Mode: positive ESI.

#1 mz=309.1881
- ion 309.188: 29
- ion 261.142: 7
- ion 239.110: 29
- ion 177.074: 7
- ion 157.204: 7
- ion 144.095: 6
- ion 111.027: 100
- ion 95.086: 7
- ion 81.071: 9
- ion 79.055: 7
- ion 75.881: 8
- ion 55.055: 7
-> Fragments with one fitting formula: 95.086 C7H11+, 81.071 C6H9+. Tentative formulas, best first: C18H29O2S+ 0.09. RT 32.2 min.

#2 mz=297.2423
- ion 279.232: 100
- ion 189.112: 35
- ion 125.096: 51 C8H13O+ loss of C10H20O2
- ion 109.101: 33 C8H13+ loss of C10H20O3
- ion 107.086: 32 C8H11+ loss of C10H22O3
- ion 97.102: 50 C7H13+
- ion 95.086: 44 C7H11+
- ion 83.086: 30 C6H11+
- ion 81.071: 54 C6H9+
- ion 71.086: 37 C5H11+
- ion 69.071: 30 C5H9+
- ion 67.055: 41 C5H7+
- ion 57.071: 48 C4H9+
- ion 55.055: 27 C4H7+
-> Composition C18H33O3+; not identified further. RT 32.5 min.

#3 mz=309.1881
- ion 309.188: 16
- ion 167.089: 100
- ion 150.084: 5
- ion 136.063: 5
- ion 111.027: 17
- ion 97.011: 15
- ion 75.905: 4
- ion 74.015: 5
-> Tentative formulas, best first: C18H29O2S+ 0.85. Top candidate: [M+H]+ of C18H28O2S. Assuming C18H29O2S+: fragments: 167.089 C10H15S+, 111.027 C6H7S+, 97.011 C5H5S+. RT 32.6 min.

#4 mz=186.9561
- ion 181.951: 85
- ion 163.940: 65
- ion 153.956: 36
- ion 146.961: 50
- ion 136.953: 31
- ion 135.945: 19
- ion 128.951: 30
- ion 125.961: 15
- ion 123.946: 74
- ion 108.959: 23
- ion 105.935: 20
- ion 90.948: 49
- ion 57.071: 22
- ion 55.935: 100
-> Likely inorganic or metal-containing ion. RT 32.7 min.

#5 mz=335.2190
- ion 335.220: 100 C18H32NaO4+ (precursor)
- ion 195.123: 22
- ion 133.086: 8
- ion 92.010: 9
- ion 89.060: 30
- ion 85.102: 6 C6H13+
- ion 81.930: 5
- ion 75.884: 6
- ion 71.086: 9 C5H11+
- ion 57.071: 13 C4H9+
- ion 51.952: 5
-> Ion formula probably C18H32NaO4+. RT 33.0 min.

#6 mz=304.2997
- ion 304.299: 100 C21H38N+ (precursor)
- ion 212.237: 33
- ion 146.021: 4
- ion 91.055: 94 C7H7+
- ion 85.115: 4
- ion 71.038: 4
- ion 58.066: 30 C3H8N+
- ion 55.043: 4
- ion 52.036: 3
-> Likely Benzododecinium, CCCCCCCCCCCC[N+](C)(C)Cc1ccccc1 or a close isomer (C21H38N, [M]+). Likely class: Benzene and substituted derivatives. A better scan would help confirm this. RT 33.0 min.
Structure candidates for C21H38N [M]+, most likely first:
- 0.86 Benzododecinium, CCCCCCCCCCCC[N+](C)(C)Cc1ccccc1
- 0.14 something else

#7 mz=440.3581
- ion 440.358: 12 C22H50NO7+ (precursor)
- ion 423.330: 58
- ion 177.112: 14 C8H17O4+
- ion 173.972: 7
- ion 133.086: 29 C6H13O3+
- ion 92.011: 8
- ion 89.060: 100 C4H9O2+
- ion 85.102: 20 C6H13+
- ion 73.066: 6 C4H9O+
- ion 71.086: 24 C5H11+
- ion 57.071: 22 C4H9+
- ion 53.053: 5
- ion 50.946: 5
-> Tentatively CCCCCCCCCCOCCOCCOCCOCCOCCOCCO or a related isomer (C22H46O7, [M+NH4]+). RT 33.1 min.
Structure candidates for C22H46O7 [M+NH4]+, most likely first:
- 0.62 CCCCCCCCCCOCCOCCOCCOCCOCCOCCO
- 0.06 CC(C)CCCCCCCOCCOCCOCCOCCOCCOCCO
- 0.32 something else

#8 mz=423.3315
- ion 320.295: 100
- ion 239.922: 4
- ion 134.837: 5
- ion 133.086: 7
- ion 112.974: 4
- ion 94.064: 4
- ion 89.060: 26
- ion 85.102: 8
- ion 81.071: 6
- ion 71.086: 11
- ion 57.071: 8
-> Composition C22H47O7+; not identified further. Another ion of the same compound would help confirm this. RT 33.1 min.

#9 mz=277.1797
- ion 277.180: 77 C17H25O3+ (precursor)
- ion 235.169: 100
- ion 179.144: 17 C12H19O+ loss of C5H6O2
- ion 179.107: 14 C11H15O2+ loss of C6H10O
- ion 135.117: 21 C10H15+ loss of C7H10O3
- ion 121.102: 19 C9H13+ loss of C8H12O3
- ion 107.086: 18 C8H11+ loss of C9H14O3
- ion 95.086: 19 C7H11+ loss of C10H14O3
- ion 93.070: 39 C7H9+ loss of C10H16O3
- ion 81.071: 18 C6H9+ loss of C11H16O3
- ion 79.055: 21 C6H7+ loss of C11H18O3
- ion 71.086: 12 C5H11+
- ion 67.055: 13 C5H7+
- ion 57.071: 25 C4H9+
-> Composition C17H25O3+; not identified further. RT 33.8 min.

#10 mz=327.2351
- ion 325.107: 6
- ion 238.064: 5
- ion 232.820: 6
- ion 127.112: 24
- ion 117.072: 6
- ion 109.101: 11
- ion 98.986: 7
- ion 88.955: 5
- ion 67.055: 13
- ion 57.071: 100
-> Fragments with one fitting formula: 127.112 C8H15O+, 109.101 C8H13+. RT 33.9 min.

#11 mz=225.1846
- ion 207.174: 77 C14H23O+ loss of H2O
- ion 189.164: 83 C14H21+ loss of 2 H2O
- ion 165.164: 23 C12H21+ loss of C2H4O2
- ion 147.117: 23 C11H15+ loss of C3H10O2
- ion 147.044: 23
- ion 133.101: 35
- ion 109.102: 36 C8H13+ loss of C6H12O2
- ion 105.034: 100
- ion 97.102: 43 C7H13+ loss of C7H12O2
- ion 95.086: 46 C7H11+ loss of C7H14O2
- ion 83.086: 28 C6H11+ loss of C8H14O2
- ion 81.071: 31 C6H9+ loss of C8H16O2
- ion 69.071: 49 C5H9+ loss of C9H16O2
- ion 55.055: 32 C4H7+ loss of C10H18O2
-> Composition C14H25O2+; not identified further. RT 33.9 min.

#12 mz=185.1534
- ion 167.143: 52 C11H19O+ loss of H2O
- ion 149.132: 100 C11H17+ loss of 2 H2O
- ion 121.102: 20 C9H13+ loss of C2H8O2
- ion 117.980: 41
- ion 111.081: 21 C7H11O+ loss of C4H10O
- ion 107.086: 37 C8H11+ loss of C3H10O2
- ion 97.065: 41 C6H9O+ loss of C5H12O
- ion 95.086: 21 C7H11+ loss of C4H10O2
- ion 93.070: 33 C7H9+ loss of C4H12O2
- ion 83.086: 84 C6H11+ loss of C5H10O2
- ion 81.071: 19 C6H9+ loss of C5H12O2
- ion 69.071: 81 C5H9+ loss of C6H12O2
- ion 57.071: 24 C4H9+ loss of C7H12O2
- ion 55.055: 39 C4H7+ loss of C7H14O2
-> Likely delta-Undecalactone, CCCCCCC1CCCC(=O)O1 or a close isomer (C11H20O2, [M+H]+). RT 33.9 min.
Structure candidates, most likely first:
- 0.31 delta-Undecalactone, CCCCCCC1CCCC(=O)O1 as [M+H]+
- 0.06 11-hydroxyundecanoic acid, O=C(O)CCCCCCCCCCO as [M+H-H2O]+
- 0.04 CCCCCCC1(C)CCC(=O)O1 as [M+H]+
- 0.59 something else

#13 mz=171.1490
- ion 171.149: 100 C9H19N2O+ (precursor)
- ion 153.127: 8
- ion 151.100: 5
- ion 135.117: 14
- ion 109.101: 7 C8H13+ loss of CH6N2O
- ion 95.086: 7 C7H11+ loss of C2H8N2O
- ion 92.009: 8
- ion 89.072: 69 C3H9N2O+ loss of C6H10
- ion 83.086: 23 C6H11+ loss of C3H8N2O
- ion 72.049: 8
- ion 72.045: 48 C3H6NO+ loss of C6H13N
- ion 69.071: 26 C5H9+ loss of C4H10N2O
- ion 57.071: 5 C4H9+ loss of C5H10N2O
- ion 55.055: 9 C4H7+ loss of C5H12N2O
-> [M+H]+ of C9H18N2O; best candidate, uncertain: 3-Cyclohexyl-1,1-dimethylurea, CN(C)C(=O)NC1CCCCC1. RT 34.1 min.
Structure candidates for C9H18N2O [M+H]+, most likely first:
- 0.59 3-Cyclohexyl-1,1-dimethylurea, CN(C)C(=O)NC1CCCCC1
- 0.41 something else

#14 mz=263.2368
- ion 263.237: 100 C18H31O+ (precursor)
- ion 245.226: 62 C18H29+ loss of H2O
- ion 147.117: 14 C11H15+ loss of C7H16O
- ion 135.117: 16 C10H15+ loss of C8H16O
- ion 133.101: 23 C10H13+ loss of C8H18O
- ion 123.117: 16 C9H15+ loss of C9H16O
- ion 121.101: 16 C9H13+ loss of C9H18O
- ion 119.085: 15 C9H11+ loss of C9H20O
- ion 109.102: 41 C8H13+ loss of C10H18O
- ion 107.086: 14 C8H11+ loss of C10H20O
- ion 95.086: 62 C7H11+ loss of C11H20O
- ion 93.070: 15 C7H9+ loss of C11H22O
- ion 81.071: 52 C6H9+ loss of C12H22O
- ion 67.055: 32 C5H7+ loss of C13H24O
-> Composition C18H31O+; not identified further. Likely class: Fatty Acyls. RT 34.5 min.

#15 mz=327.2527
- ion 327.253: 50 C19H35O4+ (precursor)
- ion 164.033: 7
- ion 127.112: 39 C8H15O+
- ion 109.102: 9 C8H13+
- ion 76.888: 7
- ion 67.055: 7 C5H7+
- ion 57.071: 100 C4H9+
-> Ion formula probably C19H35O4+. RT 34.5 min.

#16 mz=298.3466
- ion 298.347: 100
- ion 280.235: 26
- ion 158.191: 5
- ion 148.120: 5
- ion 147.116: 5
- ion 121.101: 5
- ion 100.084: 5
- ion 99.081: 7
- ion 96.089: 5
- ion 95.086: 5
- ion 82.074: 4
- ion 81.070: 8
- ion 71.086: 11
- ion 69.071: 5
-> Ion formula probably C20H44N+. This spectrum alone may not be enough to confirm it. RT 35.3 min.

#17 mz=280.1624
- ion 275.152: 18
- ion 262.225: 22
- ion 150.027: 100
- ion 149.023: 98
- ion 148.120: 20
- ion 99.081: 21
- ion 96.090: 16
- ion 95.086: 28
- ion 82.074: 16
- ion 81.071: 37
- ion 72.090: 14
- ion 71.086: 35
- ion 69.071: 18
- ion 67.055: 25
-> C16H23O4+; most likely C16H22O4 as [M+H]+. No structure assigned. What was isolated is the M+1 isotope of that ion. RT 35.3 min.

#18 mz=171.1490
- ion 171.149: 100 C9H19N2O+ (precursor)
- ion 167.954: 5
- ion 154.925: 5
- ion 153.128: 6
- ion 107.086: 5 C8H11+ loss of CH8N2O
- ion 99.029: 5
- ion 92.010: 7
- ion 89.072: 53 C3H9N2O+ loss of C6H10
- ion 83.086: 15 C6H11+ loss of C3H8N2O
- ion 83.050: 6 C5H7O+ loss of C4H12N2
- ion 75.880: 5
- ion 72.045: 53 C3H6NO+ loss of C6H13N
- ion 69.071: 20 C5H9+ loss of C4H10N2O
- ion 55.055: 8 C4H7+ loss of C5H12N2O
-> [M+H]+ of C9H18N2O; best candidate, uncertain: 3-Cyclohexyl-1,1-dimethylurea, CN(C)C(=O)NC1CCCCC1. RT 35.6 min.
Structure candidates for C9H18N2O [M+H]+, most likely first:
- 0.59 3-Cyclohexyl-1,1-dimethylurea, CN(C)C(=O)NC1CCCCC1
- 0.41 something else

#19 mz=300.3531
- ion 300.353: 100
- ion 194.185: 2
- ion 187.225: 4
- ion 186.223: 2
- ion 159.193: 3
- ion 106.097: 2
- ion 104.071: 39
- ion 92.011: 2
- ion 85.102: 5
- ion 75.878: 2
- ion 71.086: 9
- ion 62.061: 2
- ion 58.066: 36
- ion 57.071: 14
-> Fragments with one fitting formula: 85.102 C6H13+, 71.086 C5H11+. RT 35.7 min.

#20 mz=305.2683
- ion 221.760: 4
- ion 151.096: 37 C6H15O4+ loss of C11H22
- ion 141.980: 4
- ion 133.086: 18
- ion 107.071: 11 C4H11O3+ loss of C13H26O
- ion 99.118: 4 C7H15+
- ion 89.060: 100
- ion 85.102: 25 C6H13+
- ion 71.086: 36 C5H11+
- ion 57.071: 51 C4H9+
-> Likely 2-[2-(2-undecoxyethoxy)ethoxy]ethanol, CCCCCCCCCCCOCCOCCOCCO or a close isomer (C17H36O4, [M+H]+). RT 36.1 min.
Structure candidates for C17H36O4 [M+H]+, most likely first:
- 0.71 2-[2-(2-undecoxyethoxy)ethoxy]ethanol, CCCCCCCCCCCOCCOCCOCCO
- 0.04 2-[2-[2-(2-methyldecoxy)ethoxy]ethoxy]ethanol, CCCCCCCCC(C)COCCOCCOCCO
- 0.25 something else

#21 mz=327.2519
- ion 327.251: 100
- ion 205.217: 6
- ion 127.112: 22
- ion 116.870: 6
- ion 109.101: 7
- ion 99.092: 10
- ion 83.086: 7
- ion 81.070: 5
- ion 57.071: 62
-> Fragments with one fitting formula: 127.112 C8H15O+, 109.101 C8H13+, 99.092 C5H11N2+, 83.086 C6H11+, 81.070 C6H9+. RT 36.1 min.

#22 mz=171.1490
- ion 171.149: 100 C9H19N2O+ (precursor)
- ion 153.128: 8
- ion 135.117: 8
- ion 117.046: 6
- ion 109.102: 5 C8H13+ loss of CH6N2O
- ion 103.950: 5
- ion 97.065: 6 C6H9O+ loss of C3H10N2
- ion 95.086: 5 C7H11+ loss of C2H8N2O
- ion 89.072: 58 C3H9N2O+ loss of C6H10
- ion 83.086: 21 C6H11+ loss of C3H8N2O
- ion 75.881: 6
- ion 72.045: 42 C3H6NO+ loss of C6H13N
- ion 69.071: 24 C5H9+ loss of C4H10N2O
- ion 55.055: 12 C4H7+ loss of C5H12N2O
-> [M+H]+ of C9H18N2O; best candidate, uncertain: 3-Cyclohexyl-1,1-dimethylurea, CN(C)C(=O)NC1CCCCC1. RT 36.2 min.
Structure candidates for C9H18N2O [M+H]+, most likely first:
- 0.59 3-Cyclohexyl-1,1-dimethylurea, CN(C)C(=O)NC1CCCCC1
- 0.41 something else

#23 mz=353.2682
- ion 353.269: 59 C21H37O4+ (precursor)
- ion 261.221: 91
- ion 149.133: 23 C11H17+
- ion 135.117: 33 C10H15+
- ion 133.101: 30 C10H13+
- ion 123.117: 24 C9H15+
- ion 121.102: 39 C9H13+
- ion 109.102: 48 C8H13+
- ion 107.086: 39 C8H11+
- ion 95.086: 87 C7H11+
- ion 93.071: 35 C7H9+
- ion 81.071: 100 C6H9+
- ion 79.055: 26 C6H7+
- ion 67.055: 73 C5H7+
-> A weak lead: MG 18:3, C21H36O4, [M+H]+. RT 36.3 min.

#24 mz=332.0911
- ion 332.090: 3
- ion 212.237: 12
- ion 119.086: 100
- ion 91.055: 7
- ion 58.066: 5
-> Fragments with one fitting formula: 119.086 C9H11+, 91.055 C7H7+. Tentative formulas, best first: C20H14NO4+ 0.55. RT 36.3 min.

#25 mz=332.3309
- ion 332.331: 41 C23H42N+ (precursor)
- ion 214.253: 2
- ion 212.237: 10 C14H30N+ loss of C9H12
- ion 119.086: 100 C9H11+
- ion 91.055: 5 C7H7+
- ion 58.066: 4 C3H8N+
-> Likely dodecyl-[(4-ethylphenyl)methyl]-dimethylazanium, CCCCCCCCCCCC[N+](C)(C)Cc1ccc(CC)cc1 or a close isomer (C23H42N, [M]+). RT 36.8 min.
Structure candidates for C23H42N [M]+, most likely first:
- 0.72 dodecyl-[(4-ethylphenyl)methyl]-dimethylazanium, CCCCCCCCCCCC[N+](C)(C)Cc1ccc(CC)cc1
- 0.28 something else

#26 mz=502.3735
- ion 502.374: 28 C27H52NO7+ (precursor)
- ion 485.347: 78
- ion 359.207: 28 C18H31O7+ loss of C9H21N
- ion 291.231: 22
- ion 247.205: 26
- ion 209.117: 11 C12H17O3+
- ion 165.091: 25 C10H13O2+
- ion 147.080: 11 C10H11O+
- ion 133.086: 44
- ion 121.065: 53 C8H9O+
- ion 89.060: 100
- ion 85.102: 26 C6H13+
- ion 71.086: 43 C5H11+
- ion 57.071: 26 C4H9+
-> Tentatively CCCCCCCCCc1ccc(OCCOCCOCCOCCOCCOCCO)cc1 or a related isomer (C27H48O7, [M+NH4]+). RT 36.8 min.
Structure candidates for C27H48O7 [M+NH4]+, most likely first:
- 0.21 CCCCCCC(C)(C)c1ccc(OCCOCCOCCOCCOCCOCCO)cc1
- 0.14 CCCCCCCCCc1ccc(OCCOCCOCCOCCOCCOCCO)cc1
- 0.65 something else

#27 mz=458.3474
- ion 458.346: 15 C25H48NO6+ (precursor)
- ion 441.321: 90
- ion 315.180: 68
- ion 291.232: 21
- ion 247.206: 25 C17H27O+
- ion 209.118: 15 C12H17O3+
- ion 165.091: 46 C10H13O2+
- ion 147.081: 15 C10H11O+
- ion 133.086: 54
- ion 121.065: 88 C8H9O+
- ion 89.060: 100
- ion 85.102: 37 C6H13+
- ion 71.086: 64 C5H11+
- ion 57.071: 30 C4H9+
-> Tentatively CCCCCCCCCc1ccc(OCCOCCOCCOCCOCCO)cc1 or a related isomer (C25H44O6, [M+NH4]+). RT 36.8 min.
Structure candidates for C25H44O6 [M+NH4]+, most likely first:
- 0.28 CCCCCCC(C)(C)c1ccc(OCCOCCOCCOCCOCCO)cc1
- 0.14 CCCCCCCCCc1ccc(OCCOCCOCCOCCOCCO)cc1
- 0.58 something else

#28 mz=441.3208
- ion 441.321: 25 C25H45O6+ (precursor)
- ion 315.180: 55
- ion 291.231: 16
- ion 247.205: 22
- ion 209.117: 13 C12H17O3+
- ion 165.091: 43 C10H13O2+
- ion 133.086: 43
- ion 121.065: 100 C8H9O+
- ion 93.070: 21 C7H9+
- ion 91.055: 8 C7H7+
- ion 89.060: 91
- ion 85.102: 42 C6H13+
- ion 71.086: 61 C5H11+
- ion 57.071: 30 C4H9+
-> Tentatively CCCCCCC(C)(C)c1ccc(OCCOCCOCCOCCOCCO)cc1 or a related isomer (C25H44O6, [M+H]+). RT 36.8 min.
Structure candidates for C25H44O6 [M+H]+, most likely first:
- 0.16 CCCCCCC(C)(C)c1ccc(OCCOCCOCCOCCOCCO)cc1
- 0.13 CCCCCCCCCc1ccc(OCCOCCOCCOCCOCCO)cc1
- 0.71 something else

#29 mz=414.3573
- ion 397.295: 64
- ion 271.153: 86
- ion 247.205: 12
- ion 209.118: 11 C12H17O3+
- ion 165.091: 44 C10H13O2+
- ion 133.086: 25
- ion 132.102: 17
- ion 121.065: 100 C8H9O+
- ion 93.070: 16 C7H9+
- ion 89.060: 74
- ion 86.097: 28
- ion 85.102: 35 C6H13+
- ion 71.086: 61 C5H11+
- ion 57.071: 29 C4H9+
-> Ion formula probably C24H48NO4+. RT 37.0 min.

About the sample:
MS platform: Q Exactive
Material: sewage sludge
Method: iterative inclusion list acquisition
Title: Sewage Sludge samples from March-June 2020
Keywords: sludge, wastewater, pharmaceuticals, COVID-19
